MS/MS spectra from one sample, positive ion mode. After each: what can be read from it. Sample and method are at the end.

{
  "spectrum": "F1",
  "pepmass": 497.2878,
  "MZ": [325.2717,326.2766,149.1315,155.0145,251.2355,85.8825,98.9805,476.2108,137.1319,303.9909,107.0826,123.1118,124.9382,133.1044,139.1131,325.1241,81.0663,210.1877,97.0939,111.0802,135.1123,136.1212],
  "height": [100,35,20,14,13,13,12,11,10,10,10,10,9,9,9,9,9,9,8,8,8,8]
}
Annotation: Probably LPG 17:1, C23H45O9P, as [M+H]+. (p = 0.74). tR 6.6 min.
Annotated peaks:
- m/z 111.0802 C7H11O+
- m/z 137.1319 C10H17+
- m/z 139.1131 C9H15O+
- m/z 149.1315 C11H17+
- m/z 251.2355 C17H31O+
- m/z 325.2717 C20H37O3+

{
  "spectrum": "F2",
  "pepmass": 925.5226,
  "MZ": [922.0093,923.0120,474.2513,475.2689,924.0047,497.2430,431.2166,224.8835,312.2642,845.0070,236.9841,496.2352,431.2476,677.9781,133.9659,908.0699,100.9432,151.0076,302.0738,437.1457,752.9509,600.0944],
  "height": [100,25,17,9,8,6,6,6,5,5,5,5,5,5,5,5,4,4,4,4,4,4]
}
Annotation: Best ion formula, uncertain: C42H84N2NaO14P2+. Another ion of the same compound would help confirm this. Some main peaks are unassigned, so the spectrum may be mixed. tR 6.3 min.

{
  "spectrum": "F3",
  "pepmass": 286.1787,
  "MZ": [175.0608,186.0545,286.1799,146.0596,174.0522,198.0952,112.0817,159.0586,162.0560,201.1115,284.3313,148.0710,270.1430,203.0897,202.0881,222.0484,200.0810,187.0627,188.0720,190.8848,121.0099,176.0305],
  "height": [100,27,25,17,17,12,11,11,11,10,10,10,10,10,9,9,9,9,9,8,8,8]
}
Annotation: The ion is C18H24NO2+. This scan alone may not settle the call. Some main peaks are unassigned, so the spectrum may be mixed. tR 8.1 min.

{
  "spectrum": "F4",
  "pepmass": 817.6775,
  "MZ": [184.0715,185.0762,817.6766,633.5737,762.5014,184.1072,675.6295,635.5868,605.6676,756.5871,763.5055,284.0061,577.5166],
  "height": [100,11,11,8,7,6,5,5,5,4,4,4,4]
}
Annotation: Best ion formula, uncertain: C46H94N2O7P+. Class: Glycerophospholipids. (p = 0.74). tR 13.2 min.
Annotated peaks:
- m/z 605.6676 C41H85N2+

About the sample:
Study organism: Homo sapiens
Acquired on: maXis
Preparation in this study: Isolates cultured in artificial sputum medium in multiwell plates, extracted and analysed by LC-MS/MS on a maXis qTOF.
Medium: artificial sputum medium
Material: culture
Dataset: CF Strains ASM Media
